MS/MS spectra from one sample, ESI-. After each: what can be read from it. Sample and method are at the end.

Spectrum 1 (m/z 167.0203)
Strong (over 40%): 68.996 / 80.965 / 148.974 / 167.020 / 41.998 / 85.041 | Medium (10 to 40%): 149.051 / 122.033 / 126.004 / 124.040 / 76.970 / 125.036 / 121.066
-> Unassigned. The spectrum may be mixed. Observed at 4.1 min. CE 30.

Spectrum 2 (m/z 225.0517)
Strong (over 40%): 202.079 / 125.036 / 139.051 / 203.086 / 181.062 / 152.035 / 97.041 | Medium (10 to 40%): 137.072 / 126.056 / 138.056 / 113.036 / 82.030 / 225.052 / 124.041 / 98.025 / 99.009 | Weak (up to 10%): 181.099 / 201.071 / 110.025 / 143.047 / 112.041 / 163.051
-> Ion formula probably C9H9N2O5-. (p = 0.84). Observed at 4.1 min. CE 30.
Fragment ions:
  225.052 precursor
  181.062 C8H9N2O3- (CO2 lost)
  163.051 C8H7N2O2- (CH2O3 lost)
  152.035 C7H6NO3- (C2H3NO2 lost)
  143.047 C5H7N2O3- (C4H2O2 lost)
  139.051 C6H7N2O2- (C3H2O3 lost)
  138.056 C7H8NO2- (C2HNO3 lost)
  137.072 C7H9N2O- (C2O4 lost)
  126.056 C6H8NO2- (C3HNO3 lost)
  125.036 C5H5N2O2-
  124.041 C6H6NO2-
  113.036 C4H5N2O2-
  112.041 C5H6NO2-
  110.025 C5H4NO2-
  99.009 C4H3O3-
  98.025 C4H4NO2-
  97.041 C4H5N2O-
  82.030 C4H4NO-

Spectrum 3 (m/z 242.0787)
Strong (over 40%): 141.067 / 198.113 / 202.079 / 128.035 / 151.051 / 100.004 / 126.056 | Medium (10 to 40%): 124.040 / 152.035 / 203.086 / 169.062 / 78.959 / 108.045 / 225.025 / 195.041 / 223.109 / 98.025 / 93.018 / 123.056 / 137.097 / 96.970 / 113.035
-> Ion formula probably C9H12N3O5-. (p = 0.78) The spectrum may be mixed. Observed at 4.1 min. CE 30.
Fragment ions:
  195.041 C8H7N2O4- (CH5NO lost)
  169.062 C7H9N2O3- (C2H3NO2 lost)
  152.035 C7H6NO3- (C2H6N2O2 lost)
  151.051 C7H7N2O2- (C2H5NO3 lost)
  141.067 C6H9N2O2-
  128.035 C5H6NO3-
  126.056 C6H8NO2-
  124.040 C6H6NO2-
  123.056 C6H7N2O-
  113.035 C4H5N2O2-
  108.045 C6H6NO-
  100.004 C3H2NO3-
  98.025 C4H4NO2-

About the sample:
MS platform: Thermo Orbitrap Exploris 120
Run type: pooled QC
Sample: material: Tumor cells; chromatography: HILIC; ACQUITY UPLC BEH Amide (150 x 2.1 mm, 1.7 μm)
Project: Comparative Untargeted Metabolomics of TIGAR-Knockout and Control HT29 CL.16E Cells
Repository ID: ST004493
